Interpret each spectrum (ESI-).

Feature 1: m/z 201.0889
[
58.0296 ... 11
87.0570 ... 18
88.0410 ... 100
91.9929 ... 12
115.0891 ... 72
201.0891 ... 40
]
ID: Likely 2-[[(2S)-2-acetamidopropanoyl]amino]propanoic acid, CC(=O)NC(C)C(=O)NC(C)C(=O)O or a close isomer (C8H14N2O4, [M-H]-). Class: Carboxylic acids and derivatives. Eluted at 1.8 min. Energy setting: 53.
Chance of each structure for C8H14N2O4 [M-H]-: 2-[[(2S)-2-acetamidopropanoyl]amino]propanoic acid, CC(=O)NC(C)C(=O)NC(C)C(=O)O 72%; not listed 28%
Peak assignments: 58.0296: C2H4NO- (C6H9NO3 lost); 87.0570: C3H7N2O- (C5H6O3 lost); 88.0410: C3H6NO2- (C5H7NO2 lost); 201.0891: precursor

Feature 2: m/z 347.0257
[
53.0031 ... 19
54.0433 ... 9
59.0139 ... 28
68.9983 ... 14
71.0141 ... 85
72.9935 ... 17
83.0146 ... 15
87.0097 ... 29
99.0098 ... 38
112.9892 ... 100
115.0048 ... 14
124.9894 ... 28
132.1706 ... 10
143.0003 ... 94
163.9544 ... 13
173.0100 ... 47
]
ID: Ion formula probably C12H11O12-. Eluted at 2.1 min. Energy setting: 53.
Peak assignments: 53.0031: C3HO-; 59.0139: C2H3O2-; 68.9983: C3HO2-; 71.0141: C3H3O2-; 72.9935: C2HO3-; 83.0146: C4H3O2-; 87.0097: C3H3O3-; 99.0098: C4H3O3-; 115.0048: C4H3O4-; 173.0100: C6H5O6- (C6H6O6 lost)

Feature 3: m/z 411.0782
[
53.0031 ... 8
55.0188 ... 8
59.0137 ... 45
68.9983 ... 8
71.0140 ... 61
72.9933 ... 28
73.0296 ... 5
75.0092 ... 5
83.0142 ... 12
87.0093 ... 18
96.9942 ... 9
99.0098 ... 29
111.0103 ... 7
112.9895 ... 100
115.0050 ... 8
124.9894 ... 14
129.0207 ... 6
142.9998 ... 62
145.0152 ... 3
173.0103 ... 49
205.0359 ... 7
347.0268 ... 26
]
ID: Ion formula probably C14H19O14-. Eluted at 2.1 min. Energy setting: 53.
Peak assignments: 53.0031: C3HO-; 55.0188: C3H3O-; 59.0137: C2H3O2-; 68.9983: C3HO2-; 71.0140: C3H3O2-; 72.9933: C2HO3-; 73.0296: C3H5O2-; 75.0092: C2H3O3-; 83.0142: C4H3O2-; 87.0093: C3H3O3-; 96.9942: C4HO3-; 99.0098: C4H3O3-; 173.0103: C6H5O6-; 205.0359: C7H9O7-; 347.0268: C12H11O12- (C2H8O2 lost)

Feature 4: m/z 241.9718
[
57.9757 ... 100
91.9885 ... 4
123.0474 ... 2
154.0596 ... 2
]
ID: Likely inorganic or metal-containing ion. Eluted at 1.9 min. Energy setting: 53.

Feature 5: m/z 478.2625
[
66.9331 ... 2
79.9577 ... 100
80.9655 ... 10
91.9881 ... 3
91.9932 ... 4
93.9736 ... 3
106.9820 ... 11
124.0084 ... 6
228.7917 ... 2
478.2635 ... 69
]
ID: Formula candidates: C26H40NO5S- (score 0.09, explains 40%). Eluted at 1.9 min. Energy setting: 53.

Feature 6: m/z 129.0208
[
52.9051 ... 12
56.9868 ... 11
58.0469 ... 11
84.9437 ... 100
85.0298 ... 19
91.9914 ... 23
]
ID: By mass alone: 85.0298 C4H5O2-. The spectrum may be mixed. Eluted at 1.8 min. Energy setting: 53.

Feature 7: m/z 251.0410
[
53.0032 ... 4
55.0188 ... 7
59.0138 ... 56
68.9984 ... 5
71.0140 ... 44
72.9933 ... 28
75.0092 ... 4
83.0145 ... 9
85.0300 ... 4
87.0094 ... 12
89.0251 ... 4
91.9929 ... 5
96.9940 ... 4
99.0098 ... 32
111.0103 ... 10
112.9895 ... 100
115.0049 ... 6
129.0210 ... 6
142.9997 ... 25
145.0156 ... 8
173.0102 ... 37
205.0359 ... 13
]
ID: Ion formula probably C8H11O9-. Eluted at 2.1 min. Energy setting: 53.
Peak assignments: 55.0188: C3H3O- (C5H8O8 lost); 59.0138: C2H3O2- (C6H8O7 lost); 68.9984: C3HO2- (C5H10O7 lost); 71.0140: C3H3O2- (C5H8O7 lost); 72.9933: C2HO3- (C6H10O6 lost); 75.0092: C2H3O3- (C6H8O6 lost); 83.0145: C4H3O2- (C4H8O7 lost); 87.0094: C3H3O3- (C5H8O6 lost); 99.0098: C4H3O3- (C4H8O6 lost); 142.9997: C5H3O5- (C3H8O4 lost); 173.0102: C6H5O6- (C2H6O3 lost); 205.0359: C7H9O7- (CH2O2 lost)

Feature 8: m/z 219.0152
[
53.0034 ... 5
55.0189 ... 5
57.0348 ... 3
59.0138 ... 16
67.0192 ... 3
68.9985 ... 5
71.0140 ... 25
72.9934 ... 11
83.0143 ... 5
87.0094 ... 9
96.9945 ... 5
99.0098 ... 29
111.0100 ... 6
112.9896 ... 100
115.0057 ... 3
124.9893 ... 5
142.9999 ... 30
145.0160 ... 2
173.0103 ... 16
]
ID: Ion formula C7H7O8-; adduct and structure open. Eluted at 2.1 min. Energy setting: 53.

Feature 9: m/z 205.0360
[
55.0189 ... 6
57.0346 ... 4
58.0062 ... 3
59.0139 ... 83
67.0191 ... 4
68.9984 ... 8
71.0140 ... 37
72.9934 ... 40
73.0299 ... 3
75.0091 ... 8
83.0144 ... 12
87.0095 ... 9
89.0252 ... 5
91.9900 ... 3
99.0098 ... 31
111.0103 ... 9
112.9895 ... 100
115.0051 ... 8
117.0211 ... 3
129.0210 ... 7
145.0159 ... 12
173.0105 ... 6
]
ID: Ion formula C7H9O7-; adduct and structure open. Eluted at 2.1 min. Energy setting: 53.
Peak assignments: 55.0189: C3H3O- (C4H6O6 lost); 59.0139: C2H3O2- (C5H6O5 lost); 68.9984: C3HO2- (C4H8O5 lost); 71.0140: C3H3O2- (C4H6O5 lost); 72.9934: C2HO3- (C5H8O4 lost); 75.0091: C2H3O3- (C5H6O4 lost); 83.0144: C4H3O2- (C3H6O5 lost); 87.0095: C3H3O3- (C4H6O4 lost); 89.0252: C3H5O3- (C4H4O4 lost); 99.0098: C4H3O3- (C3H6O4 lost)

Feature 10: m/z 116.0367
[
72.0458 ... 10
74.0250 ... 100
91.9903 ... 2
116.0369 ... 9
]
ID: By mass alone: 74.0250 C2H4NO2-, 72.0458 C3H6NO-. Eluted at 2.1 min. Energy setting: 53.

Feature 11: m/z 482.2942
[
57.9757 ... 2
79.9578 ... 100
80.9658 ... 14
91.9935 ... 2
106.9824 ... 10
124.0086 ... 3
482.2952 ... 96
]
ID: Likely Taurolithocholic acid, CC(CCC(=O)NCCS(=O)(=O)O)C1CCC2C3CCC4CC(O)CCC4(C)C3CCC12C or a close isomer (C26H45NO5S, [M-H]-). Class: Steroids and steroid derivatives. Eluted at 1.9 min. Energy setting: 53.
Chance of each structure for C26H45NO5S [M-H]-: CC(CCC(=O)O)C1CCC2C3CCC4CC(NCCS(=O)(=O)O)CCC4(C)C3CCC12C 16%; CC(CCC(=O)NCCS(=O)(=O)O)C1CCC2C3C(O)CC4CCCCC4(C)C3CCC12C 12%; Taurolithocholic acid, CC(CCC(=O)NCCS(=O)(=O)O)C1CCC2C3CCC4CC(O)CCC4(C)C3CCC12C 5%; not listed 67%
Peak assignments: 80.9658: HO3S-; 482.2952: precursor

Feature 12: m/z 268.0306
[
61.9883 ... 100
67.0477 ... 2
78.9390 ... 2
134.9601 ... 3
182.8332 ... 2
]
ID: Formula candidates: C7H10NO10- (score 0.40, explains 62%). Eluted at 2.0 min. Energy setting: 53.

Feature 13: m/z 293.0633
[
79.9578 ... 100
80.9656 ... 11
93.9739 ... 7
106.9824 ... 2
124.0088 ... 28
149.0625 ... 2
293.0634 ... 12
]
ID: Formula candidates: C10H17N2O4S2- (score 0.15, explains 44%). Eluted at 1.9 min. Energy setting: 53.

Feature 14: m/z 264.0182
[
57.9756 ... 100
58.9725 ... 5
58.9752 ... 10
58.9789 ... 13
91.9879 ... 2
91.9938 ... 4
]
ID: Likely inorganic or metal-containing ion. Eluted at 2.0 min. Energy setting: 53.

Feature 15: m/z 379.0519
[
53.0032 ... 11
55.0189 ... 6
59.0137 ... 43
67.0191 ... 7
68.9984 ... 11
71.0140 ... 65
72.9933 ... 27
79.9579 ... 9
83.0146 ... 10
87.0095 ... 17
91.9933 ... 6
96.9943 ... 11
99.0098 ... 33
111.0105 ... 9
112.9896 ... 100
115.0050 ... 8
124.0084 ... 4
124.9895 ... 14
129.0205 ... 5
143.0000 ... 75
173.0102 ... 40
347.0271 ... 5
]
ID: By mass alone: 72.9933 C2HO3-, 71.0140 C3H3O2-, 67.0191 C4H3O-, 59.0137 C2H3O2-, 55.0189 C3H3O-. Eluted at 2.1 min. Energy setting: 53.

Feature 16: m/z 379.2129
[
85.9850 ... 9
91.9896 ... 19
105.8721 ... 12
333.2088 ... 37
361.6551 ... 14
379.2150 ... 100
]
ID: Ion formula C21H31O6-; adduct and structure open. Eluted at 1.8 min. Energy setting: 53.

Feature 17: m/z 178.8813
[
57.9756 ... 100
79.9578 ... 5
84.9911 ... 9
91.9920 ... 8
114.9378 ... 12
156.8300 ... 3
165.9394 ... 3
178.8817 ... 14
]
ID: Likely inorganic or metal-containing ion. Eluted at 2.0 min. Energy setting: 53.

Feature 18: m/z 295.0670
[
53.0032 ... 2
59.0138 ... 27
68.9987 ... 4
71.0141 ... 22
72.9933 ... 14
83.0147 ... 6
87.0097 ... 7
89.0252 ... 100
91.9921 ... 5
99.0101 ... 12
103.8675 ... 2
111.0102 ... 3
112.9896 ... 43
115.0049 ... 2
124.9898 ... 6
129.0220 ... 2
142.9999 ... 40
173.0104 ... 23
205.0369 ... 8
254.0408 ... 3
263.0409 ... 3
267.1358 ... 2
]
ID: Ion C10H15O10-, likely [M-H]- of C10H16O10; structure open. Eluted at 2.1 min. Energy setting: 53.
Peak assignments: 59.0138: C2H3O2-; 68.9987: C3HO2-; 71.0141: C3H3O2-; 72.9933: C2HO3-; 83.0147: C4H3O2-; 87.0097: C3H3O3-; 89.0252: C3H5O3-

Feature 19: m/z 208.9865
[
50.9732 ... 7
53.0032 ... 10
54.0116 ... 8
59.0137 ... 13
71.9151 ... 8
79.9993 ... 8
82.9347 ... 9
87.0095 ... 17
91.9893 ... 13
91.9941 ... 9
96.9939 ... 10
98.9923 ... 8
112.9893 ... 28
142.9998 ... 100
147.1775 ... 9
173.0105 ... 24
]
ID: Ion formula probably C6H6ClO6-. This ion alone may not settle the call. Eluted at 2.1 min. Energy setting: 53.

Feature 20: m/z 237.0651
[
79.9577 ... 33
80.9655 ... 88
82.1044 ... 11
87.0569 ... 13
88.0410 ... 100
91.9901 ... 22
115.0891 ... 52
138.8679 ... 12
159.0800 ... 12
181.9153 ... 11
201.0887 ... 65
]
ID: Likely 2-[[(2S)-2-acetamidopropanoyl]amino]propanoic acid, CC(=O)NC(C)C(=O)NC(C)C(=O)O or a close isomer (C8H14N2O4, [M+Cl]-). Eluted at 1.9 min. Energy setting: 53.

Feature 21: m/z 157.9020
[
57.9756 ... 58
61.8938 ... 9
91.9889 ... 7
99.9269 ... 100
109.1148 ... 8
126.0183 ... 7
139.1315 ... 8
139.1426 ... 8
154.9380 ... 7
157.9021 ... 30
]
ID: Likely inorganic or metal-containing ion. Eluted at 2.0 min. Energy setting: 53.

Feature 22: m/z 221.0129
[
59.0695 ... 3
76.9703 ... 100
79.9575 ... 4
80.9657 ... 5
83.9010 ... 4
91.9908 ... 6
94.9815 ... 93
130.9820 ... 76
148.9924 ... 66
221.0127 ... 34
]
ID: Likely inorganic or metal-containing ion. Eluted at 1.8 min. Energy setting: 53.

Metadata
Source: Mus musculus
Acquired on: Thermo Q Exactive Orbitrap
Material: duodenum intestinal content
Treatment: intracerebroventricular leptin
Time: 4 h after injection
Dose: 3 µg per mouse
Run details: sample source: Intestinal content; chromatography: HILIC; Merck SeQuant ZIC-HILIC (150 x 2.1 mm, 5 µm)
Title: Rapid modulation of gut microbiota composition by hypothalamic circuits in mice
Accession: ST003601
